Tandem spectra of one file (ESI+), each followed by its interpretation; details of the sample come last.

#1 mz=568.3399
184.0722 ... 100% "C5H15NO4P+", 104.1077 ... 30% "C5H14NO+", 507.2480 ... 24%, 508.2539 ... 7%, 146.9835 ... 7% "C4H4O4P+", 86.0979 ... 6%, 497.1972 ... 6%, 568.3346 ... 6% "C30H51NO7P+ precursor", 385.2663 ... 5%, 125.0001 ... 5% "C2H6O4P+"
Annotation: Probably LPC 22:6, C30H50NO7P, as [M+H]+. Observed at 6.4 min.

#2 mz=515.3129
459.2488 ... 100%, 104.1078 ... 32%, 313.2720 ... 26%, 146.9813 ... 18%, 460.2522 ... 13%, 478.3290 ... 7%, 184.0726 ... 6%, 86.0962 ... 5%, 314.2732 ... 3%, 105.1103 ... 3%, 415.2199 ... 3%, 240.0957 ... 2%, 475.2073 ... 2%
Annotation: Losses from the precursor: C4H8 to 459.2488. Small ions: 104.1078 C5H14NO+. Possible markers: 104.1078 (choline). Observed at 6.4 min.

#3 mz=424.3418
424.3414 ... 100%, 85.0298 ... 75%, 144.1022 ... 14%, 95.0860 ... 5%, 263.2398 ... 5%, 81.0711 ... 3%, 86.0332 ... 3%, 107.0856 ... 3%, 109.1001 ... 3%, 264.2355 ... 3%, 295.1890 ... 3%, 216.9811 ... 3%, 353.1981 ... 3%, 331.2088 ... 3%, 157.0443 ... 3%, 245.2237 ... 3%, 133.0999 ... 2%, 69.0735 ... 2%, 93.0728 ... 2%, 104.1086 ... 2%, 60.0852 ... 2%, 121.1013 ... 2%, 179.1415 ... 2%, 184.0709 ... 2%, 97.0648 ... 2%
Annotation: Ion formula C25H46NO4+; adduct and structure open. This scan alone may not settle the call. Observed at 6.6 min.

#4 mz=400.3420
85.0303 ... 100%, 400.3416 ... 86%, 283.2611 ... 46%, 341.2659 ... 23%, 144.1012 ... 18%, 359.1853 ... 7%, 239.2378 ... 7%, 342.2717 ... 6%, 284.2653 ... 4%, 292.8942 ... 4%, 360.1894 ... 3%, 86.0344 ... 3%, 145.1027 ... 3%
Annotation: Ion formula C23H46NO4+; adduct and structure open. This scan alone may not settle the call. Observed at 6.7 min.

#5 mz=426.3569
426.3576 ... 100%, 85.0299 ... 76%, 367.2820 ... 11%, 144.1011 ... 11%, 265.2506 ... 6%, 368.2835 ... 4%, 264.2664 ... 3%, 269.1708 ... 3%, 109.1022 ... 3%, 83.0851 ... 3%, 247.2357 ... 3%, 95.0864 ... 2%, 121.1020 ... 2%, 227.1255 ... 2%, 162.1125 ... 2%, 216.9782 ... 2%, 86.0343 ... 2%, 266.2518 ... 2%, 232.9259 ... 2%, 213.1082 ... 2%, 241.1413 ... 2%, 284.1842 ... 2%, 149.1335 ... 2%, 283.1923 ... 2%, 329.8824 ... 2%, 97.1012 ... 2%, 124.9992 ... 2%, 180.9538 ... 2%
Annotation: Ion formula C25H48NO4+; adduct and structure open. This scan alone may not settle the call. Observed at 6.9 min.

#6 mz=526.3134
184.0718 ... 100% "C5H15NO4P+", 341.3039 ... 26% "C21H41O3+", 524.3726 ... 15%, 104.1076 ... 11% "C5H14NO+", 342.3070 ... 6%, 185.0758 ... 4%, 155.0099 ... 4%, 86.0974 ... 3%, 124.9983 ... 3%, 506.3582 ... 3%, 88.0409 ... 2%, 465.2334 ... 2%, 507.3593 ... 2%
Annotation: Probably LPS 18:0, C24H48NO9P, as [M+H]+. Observed at 7.0 min.

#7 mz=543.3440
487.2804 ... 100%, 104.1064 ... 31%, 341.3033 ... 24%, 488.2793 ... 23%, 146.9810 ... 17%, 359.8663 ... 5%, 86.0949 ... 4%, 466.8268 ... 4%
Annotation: Losses from the precursor: C4H8 to 487.2804. Small ions: 104.1064 C5H14NO+. Possible markers: 104.1064 (choline). Observed at 7.1 min.

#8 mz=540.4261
340.3195 ... 100% "C21H42NO2+", 540.4266 ... 34% "C31H58NO6+ precursor", 283.2626 ... 28% "C18H35O2+", 341.3233 ... 24%, 123.1162 ... 14% "C9H15+", 102.0917 ... 6% "C5H12NO+", 284.2663 ... 5%, 184.0739 ... 5%, 366.3337 ... 4%, 499.1774 ... 4%, 342.3280 ... 3%, 300.2902 ... 2%, 367.3366 ... 2%, 124.1211 ... 2%
Annotation: C31H58NO6+; most likely C31H57NO6 as [M+H]+. No structure assigned. Class: Fatty Acyls. Observed at 7.3 min.
Ranked candidates for C31H57NO6 [M+H]+: CCCCCCCCCCCCCCCC(=O)OCCN1C(C)(C)CC(OC(=O)CCC(=O)O)CC1(C)C (in silico) 23%; not listed 77%

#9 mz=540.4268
340.3203 ... 100% "C21H42NO2+", 283.2622 ... 30% "C18H35O2+", 540.4269 ... 27% "C31H58NO6+ precursor", 184.0710 ... 24%, 341.3228 ... 20%, 123.1167 ... 14% "C9H15+", 538.3860 ... 13%, 102.0925 ... 8% "C5H12NO+", 104.1084 ... 8%, 284.2691 ... 4%, 342.3271 ... 4%, 366.3403 ... 3%, 368.8692 ... 3%
Annotation: C31H58NO6+; most likely C31H57NO6 as [M+H]+. No structure assigned. This scan alone may not settle the call. Observed at 7.3 min.
Ranked candidates for C31H57NO6 [M+H]+: CCCCCCCCCCCCCCCC(=O)OCCN1C(C)(C)CC(OC(=O)CCC(=O)O)CC1(C)C (in silico) 18%; not listed 82%

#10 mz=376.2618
145.1007 ... 100% "C11H13+", 159.1163 ... 71% "C12H15+", 119.0858 ... 51% "C9H11+", 117.0699 ... 22% "C9H9+", 86.0610 ... 20% "C4H8NO+", 131.0846 ... 18% "C10H11+", 376.2651 ... 11% "C26H34NO+ precursor", 185.1320 ... 11% "C14H17+", 146.1054 ... 10%, 157.1009 ... 10% "C12H13+", 160.1200 ... 7%, 120.0911 ... 6%, 249.1626 ... 4% "C19H21+", 171.1146 ... 4%, 308.9080 ... 3%, 132.0905 ... 3%, 133.1032 ... 3%, 327.1874 ... 3%
Annotation: C26H34NO+; most likely C26H33NO as [M+H]+. No structure assigned. Observed at 7.5 min.

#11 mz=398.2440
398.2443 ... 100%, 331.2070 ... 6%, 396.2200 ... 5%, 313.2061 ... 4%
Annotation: Ion formula C26H33NNaO+; adduct and structure open. Another ion of the same compound would help confirm this. Observed at 7.5 min.

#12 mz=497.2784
497.2780 ... 100% "C24H41N4O5S+ precursor", 441.2140 ... 19% "C20H33N4O5S+ loss of C4H8", 442.2191 ... 9%, 184.0772 ... 3%
Annotation: [M+H]+ of C24H40N4O5S; best candidate, uncertain: Cc1c(C)c(S(=O)(=O)NC(N)=NCCCC(N)C(=O)OC(C)(C)C)c(C)c2c1OC(C)(C)CC2. This scan alone may not settle the call. Observed at 7.8 min.
Ranked candidates for C24H40N4O5S [M+H]+: Cc1c(C)c(S(=O)(=O)NC(N)=NCCCC(N)C(=O)OC(C)(C)C)c(C)c2c1OC(C)(C)CC2 53%; not listed 47%

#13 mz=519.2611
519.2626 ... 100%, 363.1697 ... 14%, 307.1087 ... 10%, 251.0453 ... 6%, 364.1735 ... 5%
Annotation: Tentative composition C32H36N2NaO3+. Another ion of the same compound would help confirm this. Observed at 7.8 min.

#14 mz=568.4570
368.3521 ... 100% "C23H46NO2+", 568.4558 ... 34% "C33H62NO6+ precursor", 369.3548 ... 28%, 311.2934 ... 22% "C20H39O2+", 123.1173 ... 18% "C9H15+", 394.3690 ... 8% "C25H48NO2+", 312.3009 ... 5%, 102.0905 ... 5% "C5H12NO+", 339.2191 ... 4%, 506.3645 ... 4%, 370.3573 ... 3%, 328.3194 ... 2%, 81.0723 ... 2%
Annotation: C33H62NO6+; most likely C33H61NO6 as [M+H]+. No structure assigned. Observed at 7.9 min.
Ranked candidates for C33H61NO6 [M+H]+: CCCCCCCCCCCCCCCCCC(=O)OCCN1C(C)(C)CC(OC(=O)CCC(=O)O)CC1(C)C (in silico) 22%; not listed 78%

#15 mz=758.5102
184.0722 ... 100% "C5H15NO4P+", 758.5093 ... 65% "C44H73NO7P+ precursor", 185.0764 ... 3%, 755.5043 ... 2%
Annotation: Probably PC 36:7, C44H74NO8P, as [M+H-H2O]+. This scan alone may not settle the call. Observed at 8.5 min.

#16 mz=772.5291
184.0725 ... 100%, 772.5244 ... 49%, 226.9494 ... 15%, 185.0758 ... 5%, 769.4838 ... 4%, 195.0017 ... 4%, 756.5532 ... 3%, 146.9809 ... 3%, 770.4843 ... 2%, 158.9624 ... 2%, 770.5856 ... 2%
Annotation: Tentative composition C43H76NNaO7P+. Another ion of the same compound would help confirm this. Observed at 9.0 min.

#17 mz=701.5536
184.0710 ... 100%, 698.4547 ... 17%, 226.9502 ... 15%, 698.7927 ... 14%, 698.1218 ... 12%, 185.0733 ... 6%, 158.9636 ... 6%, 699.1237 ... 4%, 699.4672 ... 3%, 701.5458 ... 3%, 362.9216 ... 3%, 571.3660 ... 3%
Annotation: Ion formula C39H78N2O6P+; adduct and structure open. This scan alone may not settle the call. Some main peaks are unassigned, so the spectrum may be mixed. Observed at 9.3 min.

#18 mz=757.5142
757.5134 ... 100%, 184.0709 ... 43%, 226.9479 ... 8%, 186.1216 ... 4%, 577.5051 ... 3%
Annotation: Tentative composition C40H74N2O9P+. This scan alone may not settle the call. Observed at 9.3 min.

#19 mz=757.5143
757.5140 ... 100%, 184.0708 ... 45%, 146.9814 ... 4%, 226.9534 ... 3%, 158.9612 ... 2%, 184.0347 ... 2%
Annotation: Tentative composition C40H74N2O9P+. This scan alone may not settle the call. Observed at 9.3 min.

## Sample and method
Organism or sample type: Mus musculus
Instrument: impact
Preparation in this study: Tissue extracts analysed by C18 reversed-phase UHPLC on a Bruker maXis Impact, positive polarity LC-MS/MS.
Material: vagina
Method: C18 RP-UHPLC positive maXis Impact
